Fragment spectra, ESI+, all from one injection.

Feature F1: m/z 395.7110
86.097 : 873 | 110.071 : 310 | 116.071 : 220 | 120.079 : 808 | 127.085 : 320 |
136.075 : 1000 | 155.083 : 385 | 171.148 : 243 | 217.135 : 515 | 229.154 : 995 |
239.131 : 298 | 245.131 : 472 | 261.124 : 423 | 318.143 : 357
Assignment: Small ions: 116.071 C5H10NO2+, 86.097 C5H12N+. Possible markers: 86.097 (leucine or isoleucine immonium). It comes off at 2.8 min.

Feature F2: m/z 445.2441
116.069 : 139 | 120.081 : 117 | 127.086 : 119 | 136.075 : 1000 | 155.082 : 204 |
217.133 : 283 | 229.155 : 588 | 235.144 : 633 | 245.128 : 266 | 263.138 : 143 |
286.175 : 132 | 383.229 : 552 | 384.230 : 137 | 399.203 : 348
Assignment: Precursor loses C2H6O to 399.203. Small ions: 116.069 C5H10NO2+. It comes off at 2.8 min.

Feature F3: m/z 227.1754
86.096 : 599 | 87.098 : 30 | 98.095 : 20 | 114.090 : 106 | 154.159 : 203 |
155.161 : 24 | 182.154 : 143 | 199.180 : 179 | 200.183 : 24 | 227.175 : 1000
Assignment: Precursor loses CO to 199.180, CH3NO to 182.154. [M+H]+ of C12H22N2O2; a weak lead is Cyclo(L-leucyl-leucyl), CC(C)CC1NC(=O)C(CC(C)C)NC1=O or something close to it. Likely class: Carboxylic acids and derivatives. Estimated probability 0.52. It comes off at 2.8 min.
Structure candidates for C12H22N2O2 [M+H]+, most likely first: Cyclo(L-leucyl-leucyl), CC(C)CC1NC(=O)C(CC(C)C)NC1=O, p=0.52; Cyclo-(Leu-Ile), CCC(C)C1N=C(O)C(CC(C)C)N=C1O, p=0.04; none of these, p=0.44

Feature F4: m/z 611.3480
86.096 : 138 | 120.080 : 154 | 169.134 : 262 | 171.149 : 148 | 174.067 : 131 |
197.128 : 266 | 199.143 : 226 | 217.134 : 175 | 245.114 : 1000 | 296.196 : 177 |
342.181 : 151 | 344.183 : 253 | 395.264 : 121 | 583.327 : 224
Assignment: Small ions: 169.134 C9H17N2O+, 86.096 C5H12N+. It comes off at 2.8 min.

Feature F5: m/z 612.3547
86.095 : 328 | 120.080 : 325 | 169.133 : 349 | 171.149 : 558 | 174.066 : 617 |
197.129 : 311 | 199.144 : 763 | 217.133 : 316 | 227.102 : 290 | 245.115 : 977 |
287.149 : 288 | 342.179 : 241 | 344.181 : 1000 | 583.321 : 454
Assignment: Small ions: 171.149 C9H19N2O+, 86.095 C5H12N+. Possible markers: 86.095 (leucine or isoleucine immonium). It comes off at 2.9 min.

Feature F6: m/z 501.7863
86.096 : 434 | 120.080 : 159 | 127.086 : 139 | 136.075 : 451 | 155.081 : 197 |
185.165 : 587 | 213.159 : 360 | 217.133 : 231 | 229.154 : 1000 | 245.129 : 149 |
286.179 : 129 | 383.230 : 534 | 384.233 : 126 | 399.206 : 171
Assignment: Small ions: 86.096 C5H12N+. Possible markers: 86.096 (leucine or isoleucine immonium). It comes off at 2.9 min.

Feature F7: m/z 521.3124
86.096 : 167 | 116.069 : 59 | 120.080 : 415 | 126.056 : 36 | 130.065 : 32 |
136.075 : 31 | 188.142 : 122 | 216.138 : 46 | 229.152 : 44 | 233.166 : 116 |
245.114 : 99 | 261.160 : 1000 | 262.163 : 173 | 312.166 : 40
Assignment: Tentative composition C30H41N4O4+. Estimated probability 0.51. It comes off at 2.9 min.

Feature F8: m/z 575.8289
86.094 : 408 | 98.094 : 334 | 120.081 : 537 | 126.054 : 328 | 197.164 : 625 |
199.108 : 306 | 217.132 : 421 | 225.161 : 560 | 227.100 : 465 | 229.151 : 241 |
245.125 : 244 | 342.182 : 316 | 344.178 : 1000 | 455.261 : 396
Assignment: Unknown. It comes off at 3.0 min.

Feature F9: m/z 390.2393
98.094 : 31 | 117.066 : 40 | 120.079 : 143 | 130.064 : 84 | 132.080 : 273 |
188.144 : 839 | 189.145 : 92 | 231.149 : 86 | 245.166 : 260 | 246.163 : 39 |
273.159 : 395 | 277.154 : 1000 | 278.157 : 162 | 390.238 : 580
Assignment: Tentative composition C21H32N3O4+. Estimated probability 0.78. It comes off at 3.1 min.

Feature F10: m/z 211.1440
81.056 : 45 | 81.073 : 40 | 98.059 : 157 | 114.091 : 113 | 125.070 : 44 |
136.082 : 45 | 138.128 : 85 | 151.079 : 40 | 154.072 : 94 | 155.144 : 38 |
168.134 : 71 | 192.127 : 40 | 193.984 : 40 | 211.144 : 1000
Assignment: [M+H]+ of C11H18N2O2; a weak lead is Cyclo(proline-leucine), CC(C)CC1NC(=O)C2CCCN2C1=O or something close to it. Likely class: Carboxylic acids and derivatives. Estimated probability 0.65. It comes off at 3.1 min.
Structure candidates for C11H18N2O2 [M+H]+, most likely first: Cyclo(proline-leucine), CC(C)CC1NC(=O)C2CCCN2C1=O, p=0.43; CCCCC1NC(=O)C2CCCN2C1=O, p=0.03; none of these, p=0.54

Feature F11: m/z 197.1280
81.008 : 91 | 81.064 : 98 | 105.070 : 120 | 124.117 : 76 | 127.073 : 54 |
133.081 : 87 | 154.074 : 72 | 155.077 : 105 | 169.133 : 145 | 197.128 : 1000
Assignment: Precursor loses CO to 169.133. Tentative composition C10H17N2O2+. Estimated probability 0.73. It comes off at 3.1 min.

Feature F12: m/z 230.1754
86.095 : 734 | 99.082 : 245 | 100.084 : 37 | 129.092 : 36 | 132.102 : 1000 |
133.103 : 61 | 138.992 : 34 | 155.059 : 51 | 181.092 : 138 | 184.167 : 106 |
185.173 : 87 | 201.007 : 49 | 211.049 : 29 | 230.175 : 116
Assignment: Likely formula C12H23NO3 ([M+H]+, ion C12H24NO3+). Likely class: Carboxylic acids and derivatives. A better scan would help confirm this. Estimated probability 0.92. It comes off at 3.2 min.

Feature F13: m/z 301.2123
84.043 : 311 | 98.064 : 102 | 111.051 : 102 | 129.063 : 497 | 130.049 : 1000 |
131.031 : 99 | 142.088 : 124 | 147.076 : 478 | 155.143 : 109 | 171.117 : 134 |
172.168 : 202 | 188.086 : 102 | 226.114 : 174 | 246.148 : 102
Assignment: Precursor loses C5H7NO3 to 172.168. [M+H]+ of C15H28N2O4; probably Gln-C10:0, CCCCCCCCCC(=O)NC(CCC(N)=O)C(=O)O or a near isomer. Likely class: Carboxylic acids and derivatives. Estimated probability 0.75. It comes off at 3.2 min.
Structure candidates for C15H28N2O4 [M+H]+, most likely first: Gln-C10:0, CCCCCCCCCC(=O)NC(CCC(N)=O)C(=O)O, p=0.21; none of these, p=0.79

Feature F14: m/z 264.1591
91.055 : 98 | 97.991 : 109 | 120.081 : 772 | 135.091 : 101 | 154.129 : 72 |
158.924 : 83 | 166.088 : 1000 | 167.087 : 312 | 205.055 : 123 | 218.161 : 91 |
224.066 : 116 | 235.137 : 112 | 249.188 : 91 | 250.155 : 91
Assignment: The ion is C15H22NO3+. A better scan would help confirm this. It comes off at 3.3 min.

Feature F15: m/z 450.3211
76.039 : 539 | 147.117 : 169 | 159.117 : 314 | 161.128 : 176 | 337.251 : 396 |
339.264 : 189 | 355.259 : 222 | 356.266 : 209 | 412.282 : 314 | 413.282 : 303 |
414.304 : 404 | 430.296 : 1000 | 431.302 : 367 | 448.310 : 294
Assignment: The ion is C26H44NO5+. It comes off at 3.3 min.

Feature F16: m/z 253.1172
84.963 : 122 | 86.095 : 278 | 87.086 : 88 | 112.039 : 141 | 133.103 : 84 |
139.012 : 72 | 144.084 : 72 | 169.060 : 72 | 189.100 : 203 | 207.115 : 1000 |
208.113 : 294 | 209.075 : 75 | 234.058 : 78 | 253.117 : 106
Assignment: Precursor loses CH2O2 + H2O to 189.100. The ion is C12H17N2O4+. A better scan would help confirm this. It comes off at 3.3 min.

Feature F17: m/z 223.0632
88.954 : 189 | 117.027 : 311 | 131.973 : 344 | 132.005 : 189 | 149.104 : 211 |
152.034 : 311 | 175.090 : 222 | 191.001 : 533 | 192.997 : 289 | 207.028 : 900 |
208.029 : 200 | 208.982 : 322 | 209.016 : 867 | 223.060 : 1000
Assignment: Likely siloxane background ion. A better scan would help confirm this. Estimated probability 0.93. It comes off at 3.3 min.

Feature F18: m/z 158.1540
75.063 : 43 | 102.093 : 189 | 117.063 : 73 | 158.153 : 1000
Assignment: The ion is C9H20NO+. It comes off at 3.4 min.

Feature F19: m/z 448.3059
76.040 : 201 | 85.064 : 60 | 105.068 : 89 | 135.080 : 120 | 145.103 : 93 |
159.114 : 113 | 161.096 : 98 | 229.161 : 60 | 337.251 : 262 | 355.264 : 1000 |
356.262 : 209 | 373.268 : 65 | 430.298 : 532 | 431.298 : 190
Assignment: The ion is C26H42NO5+. A better scan would help confirm this. Estimated probability 0.97. It comes off at 3.4 min.

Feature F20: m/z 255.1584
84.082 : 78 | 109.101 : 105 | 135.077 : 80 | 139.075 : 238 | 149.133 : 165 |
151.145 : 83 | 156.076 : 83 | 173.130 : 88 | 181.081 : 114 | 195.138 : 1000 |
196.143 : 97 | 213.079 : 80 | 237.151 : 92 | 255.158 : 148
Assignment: Precursor loses C6H10O4 to 109.101. The ion is C12H24NaO4+. A better scan would help confirm this. Estimated probability 0.92. It comes off at 3.4 min.

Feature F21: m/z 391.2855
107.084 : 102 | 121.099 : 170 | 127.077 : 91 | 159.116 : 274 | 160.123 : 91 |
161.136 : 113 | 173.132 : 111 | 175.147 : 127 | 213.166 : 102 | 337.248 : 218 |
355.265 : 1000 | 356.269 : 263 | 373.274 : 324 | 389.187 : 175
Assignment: Precursor loses H2O to 373.274, 2 H2O to 355.265. Likely formula C24H38O4 ([M+H]+, ion C24H39O4+). It comes off at 3.4 min.

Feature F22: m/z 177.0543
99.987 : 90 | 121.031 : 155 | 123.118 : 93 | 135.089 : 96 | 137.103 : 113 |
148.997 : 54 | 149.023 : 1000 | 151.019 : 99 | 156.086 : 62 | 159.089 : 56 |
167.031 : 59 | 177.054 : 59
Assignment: Precursor loses C2H4 to 149.023. [M+H-H2O]+ of C10H10O4; best candidate, uncertain: Monoethyl phthalate, CCOC(=O)c1ccccc1C(=O)O. Likely class: Benzene and substituted derivatives. A better scan would help confirm this. Estimated probability 0.56. It comes off at 3.5 min.
Structure candidates for C10H10O4 [M+H-H2O]+, most likely first: Monoethyl phthalate, CCOC(=O)c1ccccc1C(=O)O, p=0.56; none of these, p=0.44

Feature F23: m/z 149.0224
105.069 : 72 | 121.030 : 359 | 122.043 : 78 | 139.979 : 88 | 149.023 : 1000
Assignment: The ion is C8H5O3+. A better scan would help confirm this. It comes off at 3.5 min.

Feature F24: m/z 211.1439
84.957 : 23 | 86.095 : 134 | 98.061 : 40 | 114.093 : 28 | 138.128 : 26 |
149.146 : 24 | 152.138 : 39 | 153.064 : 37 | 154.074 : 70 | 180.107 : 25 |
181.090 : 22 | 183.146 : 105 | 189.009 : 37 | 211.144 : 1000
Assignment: [M+H]+ of C11H18N2O2; a weak lead is Cyclo(proline-leucine), CC(C)CC1NC(=O)C2CCCN2C1=O or something close to it. It comes off at 3.6 min.

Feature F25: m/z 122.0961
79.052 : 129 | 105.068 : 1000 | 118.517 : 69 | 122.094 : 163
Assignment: Precursor loses NH3 to 105.068. The ion is C8H12N+. Estimated probability 1.00. It comes off at 3.6 min.

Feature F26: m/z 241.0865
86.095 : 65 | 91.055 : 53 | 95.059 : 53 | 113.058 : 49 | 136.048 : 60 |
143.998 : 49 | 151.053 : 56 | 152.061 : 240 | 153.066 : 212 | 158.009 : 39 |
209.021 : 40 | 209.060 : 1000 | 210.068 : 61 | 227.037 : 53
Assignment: Precursor loses CH4O to 209.060. Likely formula C15H12O3 ([M+H]+, ion C15H13O3+). A better scan would help confirm this. Estimated probability 0.92. It comes off at 3.6 min.
Structure candidates for C15H12O3 [M+H]+, most likely first: Methyl 2-benzoylbenzoate, COC(=O)c1ccccc1C(=O)c1ccccc1, p=0.35; none of these, p=0.65

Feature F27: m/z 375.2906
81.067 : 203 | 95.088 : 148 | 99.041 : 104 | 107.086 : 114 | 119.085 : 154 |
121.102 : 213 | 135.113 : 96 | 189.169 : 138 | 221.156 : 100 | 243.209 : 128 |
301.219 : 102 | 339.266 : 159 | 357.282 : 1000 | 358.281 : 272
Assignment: Precursor loses 2 H2O to 339.266. The ion is C24H39O3+. It comes off at 3.7 min.

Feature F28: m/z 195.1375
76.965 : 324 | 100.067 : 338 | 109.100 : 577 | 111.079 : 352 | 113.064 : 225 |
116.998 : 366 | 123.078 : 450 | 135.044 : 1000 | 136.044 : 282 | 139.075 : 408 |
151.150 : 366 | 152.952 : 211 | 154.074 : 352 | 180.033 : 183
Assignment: Precursor loses C4H8 to 139.075. The ion is C12H19O2+. A better scan would help confirm this. It comes off at 3.7 min.

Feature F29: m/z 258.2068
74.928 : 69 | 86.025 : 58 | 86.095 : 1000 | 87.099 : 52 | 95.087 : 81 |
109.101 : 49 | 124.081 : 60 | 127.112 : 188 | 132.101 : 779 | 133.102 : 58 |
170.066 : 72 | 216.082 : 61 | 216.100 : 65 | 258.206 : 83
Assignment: Likely formula C14H27NO3 ([M+H]+, ion C14H28NO3+). Likely class: Carboxylic acids and derivatives. A better scan would help confirm this. Estimated probability 0.91. It comes off at 3.8 min.
Structure candidates for C14H27NO3 [M+H]+, most likely first: Leu-C8:0, CCCCCCCC(=O)NC(CC(C)C)C(=O)O, p=0.19; 2-(3,5-dimethylhexanoylamino)hexanoic acid, CCCCC(NC(=O)CC(C)CC(C)C)C(=O)O, p=0.03; none of these, p=0.78

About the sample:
Organism listed for the study: Homo sapiens
MS platform: maXis
Preparation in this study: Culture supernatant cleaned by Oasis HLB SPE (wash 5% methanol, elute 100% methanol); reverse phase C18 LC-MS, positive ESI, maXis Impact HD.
Run details: medium: brain heart infusion broth; strain: Gardnerella vaginalis JCP8066; material: culture supernatant; extract: SPE, 100% methanol elution; method: C18 reverse phase, positive ESI, maXis Impact HD; setting: anaerobic
Study: HMP cultures full set
Accession: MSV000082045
